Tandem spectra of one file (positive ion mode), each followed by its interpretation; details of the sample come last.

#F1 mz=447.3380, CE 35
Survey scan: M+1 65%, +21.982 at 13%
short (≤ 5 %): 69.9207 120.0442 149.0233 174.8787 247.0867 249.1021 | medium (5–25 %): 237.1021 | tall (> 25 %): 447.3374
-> Ranked ion formulas (unconfirmed): C30H43N2O+ 0.16. Retention 3.5 min.

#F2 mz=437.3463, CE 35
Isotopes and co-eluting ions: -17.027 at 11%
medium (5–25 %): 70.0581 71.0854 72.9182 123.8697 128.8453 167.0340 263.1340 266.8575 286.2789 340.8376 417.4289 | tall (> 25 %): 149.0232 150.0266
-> Ion C26H46NO4+, likely [M+NH4]+ of C26H42O4; structure open. What was isolated is the M+1 isotope of that ion. Retention 3.7 min.

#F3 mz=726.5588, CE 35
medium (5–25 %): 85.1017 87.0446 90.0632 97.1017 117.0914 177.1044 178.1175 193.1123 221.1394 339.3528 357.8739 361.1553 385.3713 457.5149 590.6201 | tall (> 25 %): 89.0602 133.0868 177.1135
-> By mass alone: 117.0914 C6H13O2+, 97.1017 C7H13+, 89.0602 C4H9O2+, 87.0446 C4H7O2+, 85.1017 C6H13+. Often a marker: 89.0602 (polyethylene glycol unit); isomers are possible. Retention 3.7 min.

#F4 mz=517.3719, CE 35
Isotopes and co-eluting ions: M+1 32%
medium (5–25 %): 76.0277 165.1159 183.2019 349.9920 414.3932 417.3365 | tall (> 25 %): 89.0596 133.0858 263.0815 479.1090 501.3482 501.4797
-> Ion formula probably C26H54NaO8+. Another ion of the same compound would help confirm this. Some main peaks are unassigned, so the spectrum may be mixed. Retention 3.8 min.

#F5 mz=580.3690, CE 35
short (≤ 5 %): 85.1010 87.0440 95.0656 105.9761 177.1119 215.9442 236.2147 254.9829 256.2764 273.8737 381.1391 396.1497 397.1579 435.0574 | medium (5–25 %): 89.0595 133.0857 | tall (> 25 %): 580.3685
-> By mass alone: 89.0595 C4H9O2+, 87.0440 C4H7O2+, 85.1010 C6H13+. Often a marker: 89.0595 (polyethylene glycol unit); isomers are possible. The spectrum may be mixed. Retention 3.6 min.

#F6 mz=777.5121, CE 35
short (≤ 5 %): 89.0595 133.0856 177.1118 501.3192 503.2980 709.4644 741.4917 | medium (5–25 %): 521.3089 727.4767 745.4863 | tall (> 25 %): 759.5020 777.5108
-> Neutral losses: H2O to 759.5020. By mass alone: 89.0595 C4H9O2+. The spectrum may be mixed. Retention 3.8 min.

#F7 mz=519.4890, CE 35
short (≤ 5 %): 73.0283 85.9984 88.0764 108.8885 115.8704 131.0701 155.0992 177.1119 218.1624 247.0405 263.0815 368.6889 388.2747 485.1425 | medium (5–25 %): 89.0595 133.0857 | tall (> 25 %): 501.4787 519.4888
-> Neutral losses: H2O to 501.4787. By mass alone: 131.0701 C6H11O3+, 89.0595 C4H9O2+, 73.0283 C3H5O2+. Often a marker: 89.0595 (polyethylene glycol unit); isomers are possible. The spectrum may be mixed. Retention 3.7 min.

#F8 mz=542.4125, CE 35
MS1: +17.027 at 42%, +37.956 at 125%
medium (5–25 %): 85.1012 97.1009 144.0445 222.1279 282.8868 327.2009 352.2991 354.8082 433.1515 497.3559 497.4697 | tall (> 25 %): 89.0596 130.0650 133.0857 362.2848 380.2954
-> By mass alone: 130.0650 C9H8N+, 97.1009 C7H13+, 89.0596 C4H9O2+, 85.1012 C6H13+. Often a marker: 130.0650 (indole methylene), 89.0596 (polyethylene glycol unit); isomers are possible. Retention 3.6 min.

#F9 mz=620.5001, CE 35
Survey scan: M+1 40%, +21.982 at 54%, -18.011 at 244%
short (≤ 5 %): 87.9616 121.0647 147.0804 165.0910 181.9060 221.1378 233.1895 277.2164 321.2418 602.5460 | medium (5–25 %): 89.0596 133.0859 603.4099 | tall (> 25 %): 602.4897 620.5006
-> Neutral losses: H2O to 602.4897. By mass alone: 89.0596 C4H9O2+. Ranked ion formulas (unconfirmed): C34H71NO6P+ 0.78; C36H66N3O5+ 0.21. The first would be C34H70NO6P as [M+H]+. Retention 3.5 min.

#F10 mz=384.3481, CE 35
medium (5–25 %): 367.2710 384.3471 [C23H46NO3+ precursor] | tall (> 25 %): 86.0599 [C4H8NO+] 114.0549 [C5H8NO2+] 117.0907 [C6H13O2+]
-> Ion formula probably C23H46NO3+. The spectrum may be mixed. Retention 3.6 min.
Possible structures for C23H45NO3 [M+H]+ (probability): 0.18 5-(octadecylamino)-5-oxopentanoic acid, CCCCCCCCCCCCCCCCCCNC(=O)CCCC(=O)O; 0.82 not listed

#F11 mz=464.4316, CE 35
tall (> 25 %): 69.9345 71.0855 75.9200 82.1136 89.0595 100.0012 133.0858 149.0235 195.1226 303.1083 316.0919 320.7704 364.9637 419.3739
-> Ion formula probably C26H58NO5+. Retention 3.7 min.

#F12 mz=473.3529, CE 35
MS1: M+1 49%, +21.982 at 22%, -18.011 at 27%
short (≤ 5 %): 68.9332 72.8752 73.1050 80.0488 [C5H6N+] 111.9386 181.1722 281.3050 401.4650 409.8982 | medium (5–25 %): 237.1022 [C15H13N2O+] 247.0864 [C16H11N2O+] 249.1022 [C16H13N2O+] | tall (> 25 %): 473.3518 [C32H45N2O+ precursor]
-> Ion formula probably C32H45N2O+. Retention 3.6 min.
Possible structures for C32H44N2O [M+H]+ (probability): 0.06 CCCCC(CC)CC1(CC(CC)CCCC)c2ccccc2-c2ccc(-c3nnc(C)o3)cc21; 0.05 2-(9,9-dioctylfluoren-2-yl)-5-methyl-1,3,4-oxadiazole, CCCCCCCCC1(CCCCCCCC)c2ccccc2-c2ccc(-c3nnc(C)o3)cc21; 0.89 not listed

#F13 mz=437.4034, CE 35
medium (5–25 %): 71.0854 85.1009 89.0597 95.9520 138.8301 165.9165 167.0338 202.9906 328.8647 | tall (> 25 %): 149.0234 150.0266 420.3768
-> Neutral losses: NH3 to 420.3768. By mass alone: 89.0597 C4H9O2+, 85.1009 C6H13+, 71.0854 C5H11+. Often a marker: 89.0597 (polyethylene glycol unit); isomers are possible. The spectrum may be mixed. Retention 3.7 min.

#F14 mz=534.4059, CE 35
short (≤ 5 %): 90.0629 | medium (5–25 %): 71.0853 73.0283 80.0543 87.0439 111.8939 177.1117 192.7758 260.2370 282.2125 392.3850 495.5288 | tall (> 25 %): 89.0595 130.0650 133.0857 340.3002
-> By mass alone: 130.0650 C9H8N+, 89.0595 C4H9O2+, 87.0439 C4H7O2+, 73.0283 C3H5O2+, 71.0853 C5H11+. Often a marker: 130.0650 (indole methylene), 89.0595 (polyethylene glycol unit); isomers are possible. The spectrum may be mixed. Retention 3.5 min.

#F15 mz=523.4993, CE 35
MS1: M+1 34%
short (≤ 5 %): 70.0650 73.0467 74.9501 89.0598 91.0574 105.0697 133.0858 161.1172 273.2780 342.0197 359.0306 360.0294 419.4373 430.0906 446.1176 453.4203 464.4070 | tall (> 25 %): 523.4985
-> By mass alone: 161.1172 C8H17O3+, 105.0697 C8H9+, 89.0598 C4H9O2+, 70.0650 C4H8N+. Often a marker: 89.0598 (polyethylene glycol unit), 70.0650 (proline immonium); isomers are possible. Retention 3.5 min.

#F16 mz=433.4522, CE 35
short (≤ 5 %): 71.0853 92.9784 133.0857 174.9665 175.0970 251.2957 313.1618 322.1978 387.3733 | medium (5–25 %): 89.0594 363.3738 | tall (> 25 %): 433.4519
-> Ion formula probably C29H57N2+. Retention 3.7 min.

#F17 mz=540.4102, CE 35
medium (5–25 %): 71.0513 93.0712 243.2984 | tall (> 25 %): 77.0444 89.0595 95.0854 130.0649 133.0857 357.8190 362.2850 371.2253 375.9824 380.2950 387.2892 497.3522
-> By mass alone: 130.0649 C9H8N+, 95.0854 C7H11+, 89.0595 C4H9O2+. Often a marker: 130.0649 (indole methylene), 89.0595 (polyethylene glycol unit); isomers are possible. The spectrum may be mixed. Retention 3.7 min.

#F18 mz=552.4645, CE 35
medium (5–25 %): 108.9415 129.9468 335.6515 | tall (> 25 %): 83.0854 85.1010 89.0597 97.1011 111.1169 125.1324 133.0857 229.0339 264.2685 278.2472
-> By mass alone: 125.1324 C9H17+, 111.1169 C8H15+, 97.1011 C7H13+, 89.0597 C4H9O2+, 85.1010 C6H13+, 83.0854 C6H11+. Often a marker: 89.0597 (polyethylene glycol unit); isomers are possible. The spectrum may be mixed. Retention 3.6 min.

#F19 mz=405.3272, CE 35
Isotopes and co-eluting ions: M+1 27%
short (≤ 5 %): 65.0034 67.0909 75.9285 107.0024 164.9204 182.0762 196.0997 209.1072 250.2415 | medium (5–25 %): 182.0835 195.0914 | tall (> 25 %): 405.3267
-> Ranked ion formulas (unconfirmed): C28H41N2+ 0.79. Under C28H41N2+: main product ions: 209.1072 C14H13N2+, 195.0914 C13H11N2+. Retention 3.5 min.

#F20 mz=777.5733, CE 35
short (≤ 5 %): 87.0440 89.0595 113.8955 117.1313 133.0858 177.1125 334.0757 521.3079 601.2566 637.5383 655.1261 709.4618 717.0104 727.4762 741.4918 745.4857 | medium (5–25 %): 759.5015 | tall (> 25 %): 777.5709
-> Ion formula probably C40H82NaO12+. Another ion of the same compound would help confirm this. The spectrum may be mixed. Retention 3.7 min.

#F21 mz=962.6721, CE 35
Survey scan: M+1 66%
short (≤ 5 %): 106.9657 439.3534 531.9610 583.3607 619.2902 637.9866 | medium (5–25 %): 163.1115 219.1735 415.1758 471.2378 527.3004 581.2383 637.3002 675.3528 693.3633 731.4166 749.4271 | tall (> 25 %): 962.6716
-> By mass alone: 163.1115 C11H15O+. Retention 3.7 min.

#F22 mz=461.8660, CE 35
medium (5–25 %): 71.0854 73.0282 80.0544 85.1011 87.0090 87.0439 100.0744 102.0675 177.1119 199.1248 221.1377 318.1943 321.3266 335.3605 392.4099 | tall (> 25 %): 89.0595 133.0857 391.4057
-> By mass alone: 89.0595 C4H9O2+, 87.0439 C4H7O2+, 85.1011 C6H13+, 73.0282 C3H5O2+, 71.0854 C5H11+. Often a marker: 89.0595 (polyethylene glycol unit); isomers are possible. The spectrum may be mixed. Retention 3.5 min.

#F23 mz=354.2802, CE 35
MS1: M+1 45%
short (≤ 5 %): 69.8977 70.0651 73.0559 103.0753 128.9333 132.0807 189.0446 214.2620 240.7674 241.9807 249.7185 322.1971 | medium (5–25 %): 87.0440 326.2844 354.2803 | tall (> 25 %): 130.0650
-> Neutral losses: CO to 326.2844. By mass alone: 130.0650 C9H8N+, 87.0440 C4H7O2+. Often a marker: 130.0650 (indole methylene); isomers are possible. Ranked ion formulas (unconfirmed): C24H36NO+ 0.26. Retention 3.5 min.

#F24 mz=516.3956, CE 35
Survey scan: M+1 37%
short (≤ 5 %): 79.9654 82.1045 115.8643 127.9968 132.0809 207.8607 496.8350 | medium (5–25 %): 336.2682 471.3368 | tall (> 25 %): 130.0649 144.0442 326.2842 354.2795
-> Neutral losses: C2H7N to 471.3368. By mass alone: 130.0649 C9H8N+. Often a marker: 130.0649 (indole methylene); isomers are possible. Ranked ion formulas (unconfirmed): C34H50N3O+ 0.36. Retention 3.5 min.

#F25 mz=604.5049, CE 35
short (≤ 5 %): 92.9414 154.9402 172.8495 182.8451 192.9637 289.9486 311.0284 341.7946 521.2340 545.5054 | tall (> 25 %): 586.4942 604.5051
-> Neutral losses: H2O to 586.4942. Ranked ion formulas (unconfirmed): C36H66N3O4+ 0.56; C34H71NO5P+ 0.10. The first would be C36H65N3O4 as [M+H]+. Retention 3.6 min.

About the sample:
Organism: Homo sapiens
Instrument: Obitrap ID-X Tribrid
Sample: material: tibial bone; decomposition stage: Skeletonised; method: reversed-phase C18, positive ESI, lipidomics; clinical group: deceased body donor; time: 834 days post-mortem
Title: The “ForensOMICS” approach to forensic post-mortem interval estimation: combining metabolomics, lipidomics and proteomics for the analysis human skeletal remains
